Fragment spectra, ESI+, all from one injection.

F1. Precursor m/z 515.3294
{"moz": [84.0794, 91.0553, 108.0943, 156.1018, 182.1453, 197.0379, 201.1464, 205.1725, 215.0584, 223.7939, 238.9739, 249.0809, 253.1010, 271.1129, 283.2552, 291.0776, 292.0845, 345.1662, 347.1414, 347.2117, 348.1432, 349.1440, 374.3002, 385.1966, 387.8267, 401.3304, 403.2046, 404.2078, 441.2406, 443.2782, 444.5430, 459.2633, 460.2728, 461.2876, 486.3589, 513.1256], "y": [55, 62, 70, 53, 55, 323, 62, 65, 81, 53, 54, 56, 156, 53, 63, 373, 147, 69, 949, 53, 319, 105, 58, 126, 74, 54, 999, 151, 61, 52, 61, 308, 150, 76, 73, 55], "annotation": ["", "C7H7+", "", "", "", "", "", "", "", "", "", "", "", "C20H15O+", "", "C15H16O4P+", "", "", "C19H24O4P+ (C12H24 lost)", "", "", "", "", "", "", "", "C23H32O4P+ (C8H16 lost)", "", "", "", "", "C27H40O4P+ (C4H8 lost)", "", "", "", ""]}
Annotation: C31H48O4P+; most likely C31H47O4P as [M+H]+. No structure assigned. (p = 0.84). Elutes at 574 s.
Candidates for C31H47O4P [M+H]+, with the chance of each: 0.06 CC(=O)CP(=O)(Oc1ccc(C(C)(C)C)cc1C(C)(C)C)Oc1ccc(C(C)(C)C)cc1C(C)(C)C (in silico); 0.06 CC(C)(C)c1cc2c(c(C(C)(C)C)c1)OP(=O)(O)Oc1c(cc(C(C)(C)C)cc1C(C)(C)C)CCC2; 0.88 something else

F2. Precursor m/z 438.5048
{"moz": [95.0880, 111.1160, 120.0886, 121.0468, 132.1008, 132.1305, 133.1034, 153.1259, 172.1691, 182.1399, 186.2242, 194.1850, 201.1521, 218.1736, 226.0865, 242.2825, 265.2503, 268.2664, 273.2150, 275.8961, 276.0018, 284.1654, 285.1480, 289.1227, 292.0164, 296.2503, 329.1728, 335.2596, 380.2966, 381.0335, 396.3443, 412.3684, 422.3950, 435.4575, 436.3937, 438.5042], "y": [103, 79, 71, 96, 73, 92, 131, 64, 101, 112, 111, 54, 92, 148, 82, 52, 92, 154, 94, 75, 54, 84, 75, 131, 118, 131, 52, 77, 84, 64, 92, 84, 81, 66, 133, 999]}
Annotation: Tentative composition C30H64N+. This scan alone may not settle the call. Some main peaks are unassigned, so the spectrum may be mixed. Elutes at 575 s.

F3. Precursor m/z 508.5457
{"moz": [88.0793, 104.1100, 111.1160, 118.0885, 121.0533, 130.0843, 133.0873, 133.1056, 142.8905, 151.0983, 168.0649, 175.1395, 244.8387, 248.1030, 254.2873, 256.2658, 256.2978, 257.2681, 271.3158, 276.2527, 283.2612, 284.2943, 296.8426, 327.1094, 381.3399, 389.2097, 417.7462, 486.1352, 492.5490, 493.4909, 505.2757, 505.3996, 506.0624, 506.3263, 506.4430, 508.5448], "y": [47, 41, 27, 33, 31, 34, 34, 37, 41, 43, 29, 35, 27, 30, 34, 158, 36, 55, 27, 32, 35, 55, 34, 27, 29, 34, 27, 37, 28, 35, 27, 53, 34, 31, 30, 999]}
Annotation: Tentative composition C34H70NO+. Elutes at 576 s.

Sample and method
Species named by the depositors: Homo sapiens
MS platform: maXis
Preparation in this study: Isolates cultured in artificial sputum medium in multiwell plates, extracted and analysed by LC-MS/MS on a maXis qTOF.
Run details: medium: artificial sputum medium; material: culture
Study: CF Strains ASM Media
Keywords: Cystic Fibrosis, isolates, pathogen
MassIVE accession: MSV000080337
